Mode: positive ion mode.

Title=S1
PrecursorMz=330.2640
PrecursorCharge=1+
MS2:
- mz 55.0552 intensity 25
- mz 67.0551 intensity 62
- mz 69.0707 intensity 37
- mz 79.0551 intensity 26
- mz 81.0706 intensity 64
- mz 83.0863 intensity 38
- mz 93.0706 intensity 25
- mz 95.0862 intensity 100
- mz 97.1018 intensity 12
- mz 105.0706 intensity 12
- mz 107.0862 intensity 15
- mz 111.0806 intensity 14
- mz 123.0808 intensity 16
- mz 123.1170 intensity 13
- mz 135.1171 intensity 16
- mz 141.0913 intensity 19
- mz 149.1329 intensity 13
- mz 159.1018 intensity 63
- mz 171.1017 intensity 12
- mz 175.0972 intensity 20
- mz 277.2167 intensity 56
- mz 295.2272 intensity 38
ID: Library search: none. No confident formula. Low-mass fragments fit 171.1017 C9H15O3+, 159.1018 C8H15O3+, 141.0913 C8H13O2+, 123.1170 C9H15+, 123.0808 C8H11O+, 111.0806 C7H11O+, 107.0862 C8H11+, 97.1018 C7H13+, 95.0862 C7H11+, 93.0706 C7H9+. Eluted at 4.1 min.

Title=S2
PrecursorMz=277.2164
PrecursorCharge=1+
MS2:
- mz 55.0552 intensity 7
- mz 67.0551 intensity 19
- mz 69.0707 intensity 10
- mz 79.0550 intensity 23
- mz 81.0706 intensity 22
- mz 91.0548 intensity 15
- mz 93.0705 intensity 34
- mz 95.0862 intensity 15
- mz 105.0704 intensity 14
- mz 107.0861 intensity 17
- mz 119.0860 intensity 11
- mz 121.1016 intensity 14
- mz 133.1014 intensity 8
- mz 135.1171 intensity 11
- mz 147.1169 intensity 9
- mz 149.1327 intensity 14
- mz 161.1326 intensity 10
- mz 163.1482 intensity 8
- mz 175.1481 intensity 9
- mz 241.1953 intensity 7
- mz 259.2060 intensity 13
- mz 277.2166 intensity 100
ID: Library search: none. No confident formula. Low-mass fragments fit 163.1482 C12H19+, 161.1326 C12H17+, 149.1327 C11H17+, 147.1169 C11H15+, 135.1171 C10H15+, 133.1014 C10H13+, 121.1016 C9H13+, 119.0860 C9H11+, 107.0861 C8H11+, 105.0704 C8H9+, 95.0862 C7H11+, 93.0705 C7H9+, 91.0548 C7H7+. Commonly read as 91.0548 (benzyl or tropylium), though other structures fit. Eluted at 4.1 min.

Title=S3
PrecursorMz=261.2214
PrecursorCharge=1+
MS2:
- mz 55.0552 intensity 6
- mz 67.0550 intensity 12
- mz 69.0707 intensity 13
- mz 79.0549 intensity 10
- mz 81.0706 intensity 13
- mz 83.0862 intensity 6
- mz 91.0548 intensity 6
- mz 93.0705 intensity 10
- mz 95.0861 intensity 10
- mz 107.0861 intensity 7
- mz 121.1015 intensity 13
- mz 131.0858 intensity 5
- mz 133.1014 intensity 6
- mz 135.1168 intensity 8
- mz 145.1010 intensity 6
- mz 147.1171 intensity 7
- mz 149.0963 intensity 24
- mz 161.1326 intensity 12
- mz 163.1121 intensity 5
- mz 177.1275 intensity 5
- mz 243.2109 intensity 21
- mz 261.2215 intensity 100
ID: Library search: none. No confident formula. Low-mass fragments fit 163.1121 C11H15O+, 161.1326 C12H17+, 149.0963 C10H13O+, 147.1171 C11H15+, 145.1010 C11H13+, 135.1168 C10H15+, 133.1014 C10H13+, 131.0858 C10H11+, 121.1015 C9H13+, 107.0861 C8H11+, 95.0861 C7H11+, 93.0705 C7H9+, 91.0548 C7H7+, 79.0549 C6H7+. Commonly read as 91.0548 (benzyl or tropylium), though other structures fit. Eluted at 4.2 min.

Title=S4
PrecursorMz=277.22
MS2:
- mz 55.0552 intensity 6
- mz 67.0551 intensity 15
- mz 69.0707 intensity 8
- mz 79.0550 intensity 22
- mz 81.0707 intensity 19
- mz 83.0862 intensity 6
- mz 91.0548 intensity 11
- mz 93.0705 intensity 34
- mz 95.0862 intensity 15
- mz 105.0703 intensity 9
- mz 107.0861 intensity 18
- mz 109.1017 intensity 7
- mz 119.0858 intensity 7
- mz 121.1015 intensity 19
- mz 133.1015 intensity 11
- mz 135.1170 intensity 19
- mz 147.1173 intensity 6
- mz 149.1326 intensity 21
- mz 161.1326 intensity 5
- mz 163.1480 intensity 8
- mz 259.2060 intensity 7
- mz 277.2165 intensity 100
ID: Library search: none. No confident formula. Eluted at 4.2 min.

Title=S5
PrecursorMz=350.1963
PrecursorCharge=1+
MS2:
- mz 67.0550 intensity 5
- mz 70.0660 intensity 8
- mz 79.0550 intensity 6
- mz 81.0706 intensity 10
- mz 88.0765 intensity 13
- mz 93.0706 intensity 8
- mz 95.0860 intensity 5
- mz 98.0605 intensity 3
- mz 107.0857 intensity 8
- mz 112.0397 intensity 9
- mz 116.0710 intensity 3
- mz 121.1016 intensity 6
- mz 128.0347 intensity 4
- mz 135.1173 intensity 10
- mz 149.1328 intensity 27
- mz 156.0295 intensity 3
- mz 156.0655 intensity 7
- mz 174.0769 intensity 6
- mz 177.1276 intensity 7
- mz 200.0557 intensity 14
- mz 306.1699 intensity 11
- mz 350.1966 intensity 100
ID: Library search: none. No confident formula. Low-mass fragments fit 174.0769 C7H12NO4+, 156.0655 C7H10NO3+, 156.0295 C6H6NO4+, 149.1328 C11H17+, 135.1173 C10H15+, 128.0347 C5H6NO3+, 121.1016 C9H13+, 116.0710 C5H10NO2+, 112.0397 C5H6NO2+, 107.0857 C8H11+, 98.0605 C5H8NO+, 95.0860 C7H11+. Eluted at 4.3 min.

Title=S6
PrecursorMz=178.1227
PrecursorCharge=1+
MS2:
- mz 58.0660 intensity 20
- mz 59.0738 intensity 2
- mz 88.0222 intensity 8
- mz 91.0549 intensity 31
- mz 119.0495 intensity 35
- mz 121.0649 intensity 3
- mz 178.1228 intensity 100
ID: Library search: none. No confident formula. Low-mass fragments fit 121.0649 C8H9O+, 91.0549 C7H7+. Commonly read as 91.0549 (benzyl or tropylium), though other structures fit. Eluted at 4.3 min.

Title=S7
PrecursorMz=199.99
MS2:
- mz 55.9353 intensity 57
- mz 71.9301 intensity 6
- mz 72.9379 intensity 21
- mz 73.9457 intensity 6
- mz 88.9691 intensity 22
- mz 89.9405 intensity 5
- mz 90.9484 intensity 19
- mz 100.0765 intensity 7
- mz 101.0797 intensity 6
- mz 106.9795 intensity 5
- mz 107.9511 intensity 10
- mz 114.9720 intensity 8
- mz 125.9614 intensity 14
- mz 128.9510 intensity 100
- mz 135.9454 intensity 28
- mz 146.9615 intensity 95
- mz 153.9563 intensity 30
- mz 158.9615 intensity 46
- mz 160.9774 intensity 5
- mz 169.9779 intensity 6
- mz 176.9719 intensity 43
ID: Reads as inorganic or metal-containing ion. Eluted at 4.3 min.

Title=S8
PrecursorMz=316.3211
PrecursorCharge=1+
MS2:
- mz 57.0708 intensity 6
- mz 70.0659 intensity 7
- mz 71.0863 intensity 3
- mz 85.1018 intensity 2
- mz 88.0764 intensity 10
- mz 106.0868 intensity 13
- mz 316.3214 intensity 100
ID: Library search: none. No confident formula. Low-mass fragments fit 106.0868 C4H12NO2+, 88.0764 C4H10NO+, 85.1018 C6H13+. Eluted at 4.3 min.

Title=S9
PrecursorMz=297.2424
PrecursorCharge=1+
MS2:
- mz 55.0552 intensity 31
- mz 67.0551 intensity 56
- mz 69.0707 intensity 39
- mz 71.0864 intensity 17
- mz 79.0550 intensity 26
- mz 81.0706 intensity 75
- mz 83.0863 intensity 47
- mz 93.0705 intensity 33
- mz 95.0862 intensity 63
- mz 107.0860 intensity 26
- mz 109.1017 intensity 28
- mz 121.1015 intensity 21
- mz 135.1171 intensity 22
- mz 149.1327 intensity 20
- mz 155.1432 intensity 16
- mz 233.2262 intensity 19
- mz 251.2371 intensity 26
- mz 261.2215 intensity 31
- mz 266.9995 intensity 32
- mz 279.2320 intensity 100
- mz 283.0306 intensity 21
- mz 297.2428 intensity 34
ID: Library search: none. No confident formula. Low-mass fragments fit 155.1432 C10H19O+, 149.1327 C11H17+, 135.1171 C10H15+, 121.1015 C9H13+, 109.1017 C8H13+, 107.0860 C8H11+, 95.0862 C7H11+, 93.0705 C7H9+. Eluted at 4.3 min.

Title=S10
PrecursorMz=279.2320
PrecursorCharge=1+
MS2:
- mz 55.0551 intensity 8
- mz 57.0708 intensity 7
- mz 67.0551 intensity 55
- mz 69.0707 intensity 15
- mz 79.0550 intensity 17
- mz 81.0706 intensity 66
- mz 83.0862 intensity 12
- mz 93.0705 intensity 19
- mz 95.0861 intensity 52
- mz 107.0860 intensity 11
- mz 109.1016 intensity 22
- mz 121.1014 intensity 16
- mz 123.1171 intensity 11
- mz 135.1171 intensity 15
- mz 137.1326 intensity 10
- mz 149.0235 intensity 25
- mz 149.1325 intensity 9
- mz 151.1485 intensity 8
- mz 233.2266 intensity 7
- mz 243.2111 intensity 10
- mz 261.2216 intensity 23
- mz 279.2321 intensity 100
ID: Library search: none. No confident formula. Low-mass fragments fit 151.1485 C11H19+, 149.1325 C11H17+, 137.1326 C10H17+, 135.1171 C10H15+, 123.1171 C9H15+, 121.1014 C9H13+, 109.1016 C8H13+, 107.0860 C8H11+, 95.0861 C7H11+, 93.0705 C7H9+. Eluted at 4.4 min.

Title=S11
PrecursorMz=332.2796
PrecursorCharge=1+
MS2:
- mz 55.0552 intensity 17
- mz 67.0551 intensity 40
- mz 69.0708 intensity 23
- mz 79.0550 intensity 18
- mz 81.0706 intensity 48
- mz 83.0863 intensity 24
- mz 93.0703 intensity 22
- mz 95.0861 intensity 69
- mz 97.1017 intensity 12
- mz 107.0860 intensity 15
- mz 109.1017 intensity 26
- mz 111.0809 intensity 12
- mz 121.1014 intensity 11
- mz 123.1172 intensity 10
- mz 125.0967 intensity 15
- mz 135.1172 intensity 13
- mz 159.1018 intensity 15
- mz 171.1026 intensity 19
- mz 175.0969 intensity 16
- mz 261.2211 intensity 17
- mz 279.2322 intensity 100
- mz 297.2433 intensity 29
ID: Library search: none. No confident formula. Low-mass fragments fit 159.1018 C8H15O3+, 125.0967 C8H13O+, 123.1172 C9H15+, 121.1014 C9H13+, 111.0809 C7H11O+, 109.1017 C8H13+, 107.0860 C8H11+, 97.1017 C7H13+, 95.0861 C7H11+, 93.0703 C7H9+. Eluted at 4.4 min.

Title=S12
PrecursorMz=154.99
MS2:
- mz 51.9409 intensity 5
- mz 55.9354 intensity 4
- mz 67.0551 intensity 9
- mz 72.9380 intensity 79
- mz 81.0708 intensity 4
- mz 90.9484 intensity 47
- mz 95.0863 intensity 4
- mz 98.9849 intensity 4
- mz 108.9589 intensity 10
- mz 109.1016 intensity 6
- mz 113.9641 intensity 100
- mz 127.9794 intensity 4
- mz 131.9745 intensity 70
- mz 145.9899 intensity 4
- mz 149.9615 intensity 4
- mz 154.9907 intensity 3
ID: Reads as inorganic or metal-containing ion. Eluted at 4.4 min.

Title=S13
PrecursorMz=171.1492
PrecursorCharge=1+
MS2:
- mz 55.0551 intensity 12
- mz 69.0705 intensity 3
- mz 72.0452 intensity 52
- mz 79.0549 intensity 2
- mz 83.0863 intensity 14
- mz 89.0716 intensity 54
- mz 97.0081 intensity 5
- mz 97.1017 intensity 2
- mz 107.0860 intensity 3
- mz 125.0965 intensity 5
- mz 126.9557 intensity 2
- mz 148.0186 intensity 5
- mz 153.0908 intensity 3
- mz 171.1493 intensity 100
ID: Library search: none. No confident formula. Low-mass fragments fit 125.0965 C8H13O+, 89.0716 C3H9N2O+. Eluted at 4.4 min.

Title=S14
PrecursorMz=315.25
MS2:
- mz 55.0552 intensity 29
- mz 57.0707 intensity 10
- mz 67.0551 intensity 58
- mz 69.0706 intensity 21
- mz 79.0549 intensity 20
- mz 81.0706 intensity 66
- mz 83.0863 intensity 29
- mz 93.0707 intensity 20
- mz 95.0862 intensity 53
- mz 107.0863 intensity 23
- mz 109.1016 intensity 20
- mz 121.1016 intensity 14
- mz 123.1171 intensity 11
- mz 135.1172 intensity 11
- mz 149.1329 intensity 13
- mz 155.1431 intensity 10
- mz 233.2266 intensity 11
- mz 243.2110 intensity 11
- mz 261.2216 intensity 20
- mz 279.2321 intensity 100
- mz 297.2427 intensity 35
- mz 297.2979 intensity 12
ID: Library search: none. No confident formula. Low-mass fragments fit 109.1016 C8H13+, 95.0862 C7H11+, 79.0549 C6H7+. Eluted at 4.4 min.

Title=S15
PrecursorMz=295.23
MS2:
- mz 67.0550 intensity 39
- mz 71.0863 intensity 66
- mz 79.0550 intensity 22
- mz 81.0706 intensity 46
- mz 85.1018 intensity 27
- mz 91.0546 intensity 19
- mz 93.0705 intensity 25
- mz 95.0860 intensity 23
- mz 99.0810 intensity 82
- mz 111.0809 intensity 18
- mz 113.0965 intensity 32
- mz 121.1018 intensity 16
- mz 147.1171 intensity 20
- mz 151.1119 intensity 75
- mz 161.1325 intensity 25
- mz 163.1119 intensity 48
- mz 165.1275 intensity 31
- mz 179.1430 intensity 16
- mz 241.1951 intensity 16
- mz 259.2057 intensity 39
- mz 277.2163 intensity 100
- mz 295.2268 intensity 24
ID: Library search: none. No confident formula. Low-mass fragments fit 95.0860 C7H11+, 93.0705 C7H9+, 91.0546 C7H7+, 85.1018 C6H13+. Commonly read as 91.0546 (benzyl or tropylium), though other structures fit. Eluted at 4.4 min.

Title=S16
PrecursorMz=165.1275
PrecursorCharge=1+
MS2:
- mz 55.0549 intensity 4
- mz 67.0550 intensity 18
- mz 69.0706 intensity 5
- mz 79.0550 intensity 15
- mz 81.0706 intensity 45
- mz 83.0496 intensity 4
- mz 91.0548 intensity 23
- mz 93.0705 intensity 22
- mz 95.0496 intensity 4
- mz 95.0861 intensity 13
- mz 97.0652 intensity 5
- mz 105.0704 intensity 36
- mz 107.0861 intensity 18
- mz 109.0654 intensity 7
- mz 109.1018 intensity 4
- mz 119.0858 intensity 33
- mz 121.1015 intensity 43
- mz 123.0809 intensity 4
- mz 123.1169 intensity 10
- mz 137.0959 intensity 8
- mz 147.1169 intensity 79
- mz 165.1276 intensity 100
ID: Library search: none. No confident formula. Low-mass fragments fit 147.1169 C11H15+, 123.1169 C9H15+, 123.0809 C8H11O+, 121.1015 C9H13+, 119.0858 C9H11+, 109.0654 C7H9O+, 107.0861 C8H11+, 105.0704 C8H9+, 97.0652 C6H9O+, 95.0861 C7H11+, 95.0496 C6H7O+, 93.0705 C7H9+, 91.0548 C7H7+, 83.0496 C5H7O+. Commonly read as 91.0548 (benzyl or tropylium), though other structures fit. Eluted at 4.4 min.

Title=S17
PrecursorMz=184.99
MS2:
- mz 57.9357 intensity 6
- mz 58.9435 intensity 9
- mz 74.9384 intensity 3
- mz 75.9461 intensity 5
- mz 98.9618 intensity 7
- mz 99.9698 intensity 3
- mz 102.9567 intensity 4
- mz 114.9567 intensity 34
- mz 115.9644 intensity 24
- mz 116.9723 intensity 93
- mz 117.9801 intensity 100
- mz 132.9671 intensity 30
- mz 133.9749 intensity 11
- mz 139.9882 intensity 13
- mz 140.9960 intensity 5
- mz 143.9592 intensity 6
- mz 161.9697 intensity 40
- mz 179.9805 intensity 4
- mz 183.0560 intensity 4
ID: Reads as inorganic or metal-containing ion. Eluted at 4.5 min.

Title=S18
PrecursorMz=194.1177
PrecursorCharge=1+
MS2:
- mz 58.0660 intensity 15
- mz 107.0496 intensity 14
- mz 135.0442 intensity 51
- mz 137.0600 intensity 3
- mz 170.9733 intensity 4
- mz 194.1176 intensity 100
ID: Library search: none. No confident formula. Low-mass fragments fit 137.0600 C8H9O2+, 107.0496 C7H7O+. Eluted at 4.5 min.

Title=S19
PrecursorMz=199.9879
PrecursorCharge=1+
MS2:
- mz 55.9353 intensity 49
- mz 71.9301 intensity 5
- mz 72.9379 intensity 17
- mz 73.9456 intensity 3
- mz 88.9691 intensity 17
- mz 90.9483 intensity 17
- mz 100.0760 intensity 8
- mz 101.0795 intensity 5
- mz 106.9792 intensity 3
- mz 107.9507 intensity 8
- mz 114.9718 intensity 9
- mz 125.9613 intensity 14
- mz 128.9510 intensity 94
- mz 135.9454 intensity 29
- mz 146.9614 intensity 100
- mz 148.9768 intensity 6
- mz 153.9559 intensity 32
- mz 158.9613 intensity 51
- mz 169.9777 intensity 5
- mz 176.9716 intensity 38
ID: Reads as inorganic or metal-containing ion. Eluted at 4.5 min.

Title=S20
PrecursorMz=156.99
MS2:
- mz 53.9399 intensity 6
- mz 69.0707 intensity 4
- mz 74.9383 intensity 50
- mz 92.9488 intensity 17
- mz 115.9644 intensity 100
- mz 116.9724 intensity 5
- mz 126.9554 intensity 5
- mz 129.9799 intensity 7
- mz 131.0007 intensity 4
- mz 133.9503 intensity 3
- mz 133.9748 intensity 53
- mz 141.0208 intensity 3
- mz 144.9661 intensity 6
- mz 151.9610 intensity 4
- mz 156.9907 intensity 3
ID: Reads as inorganic or metal-containing ion. Eluted at 4.6 min.

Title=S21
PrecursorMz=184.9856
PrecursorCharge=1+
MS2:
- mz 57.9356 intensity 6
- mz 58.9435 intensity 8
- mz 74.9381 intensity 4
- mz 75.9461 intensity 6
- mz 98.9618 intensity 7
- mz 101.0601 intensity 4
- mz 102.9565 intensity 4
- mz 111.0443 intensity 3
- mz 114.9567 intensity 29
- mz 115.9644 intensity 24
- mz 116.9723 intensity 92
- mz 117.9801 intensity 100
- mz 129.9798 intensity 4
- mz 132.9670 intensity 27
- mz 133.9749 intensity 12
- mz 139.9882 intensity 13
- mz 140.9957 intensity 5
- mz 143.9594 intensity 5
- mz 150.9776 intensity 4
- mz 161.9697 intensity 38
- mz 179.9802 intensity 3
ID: Reads as inorganic or metal-containing ion. Eluted at 4.7 min.

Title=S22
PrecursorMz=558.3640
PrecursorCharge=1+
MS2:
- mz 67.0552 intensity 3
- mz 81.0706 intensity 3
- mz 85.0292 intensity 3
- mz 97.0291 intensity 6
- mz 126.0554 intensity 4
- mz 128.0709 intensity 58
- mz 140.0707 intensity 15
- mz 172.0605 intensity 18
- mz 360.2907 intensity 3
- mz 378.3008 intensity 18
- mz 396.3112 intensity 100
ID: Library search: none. No confident formula. Low-mass fragments fit 140.0707 C7H10NO2+, 128.0709 C6H10NO2+, 97.0291 C5H5O2+. Eluted at 4.7 min.

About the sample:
Organism or sample type: Nigrospora oryzae
Instrument: Q Exactive Plus
Preparation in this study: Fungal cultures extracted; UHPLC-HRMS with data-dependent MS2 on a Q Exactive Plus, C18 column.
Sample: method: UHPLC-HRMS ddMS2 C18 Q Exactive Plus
Study: environmental fungi dataset 01
Accession: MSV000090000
